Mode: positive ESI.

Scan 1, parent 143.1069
83.0522 3
83.0870 3
91.0634 3
97.1005 12 C7H13+ loss of CH2O2
101.0667 3
107.0849 12 C8H11+ loss of 2 H2O
116.0628 3
125.0966 56 C8H13O+ loss of H2O
126.1017 6
143.1061 100 C8H15O2+ precursor
Result: C8H15O2+; most likely C8H14O2 as [M+H]+. No structure assigned. A better scan would help confirm this. RT 1.2 min.
Candidates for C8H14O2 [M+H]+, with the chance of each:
- gamma-Octanolactone, CCCCC1CCC(=O)O1: 9%
- 3,6-Octanedione, CCC(=O)CCC(=O)CC: 4%
- 6-methylheptane-2,5-dione, CC(=O)CCC(=O)C(C)C: 3%
- 3-methylheptane-2,6-dione, CC(=O)CCC(C)C(C)=O: 3%
- 2,5-Octanedione, CCCC(=O)CCC(C)=O: 3%
- none of these: 78%

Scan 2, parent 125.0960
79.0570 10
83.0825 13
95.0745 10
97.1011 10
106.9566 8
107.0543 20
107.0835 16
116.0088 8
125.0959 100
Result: Best ion formula, uncertain: C8H13O+. RT 1.3 min.

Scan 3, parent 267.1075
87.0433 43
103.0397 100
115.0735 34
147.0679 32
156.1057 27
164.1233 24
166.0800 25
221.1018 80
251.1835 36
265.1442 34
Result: Best ion formula, uncertain: C10H19O8+. RT 1.3 min.

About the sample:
Organism listed for the study: Homo sapiens
Instrument: maXis
Preparation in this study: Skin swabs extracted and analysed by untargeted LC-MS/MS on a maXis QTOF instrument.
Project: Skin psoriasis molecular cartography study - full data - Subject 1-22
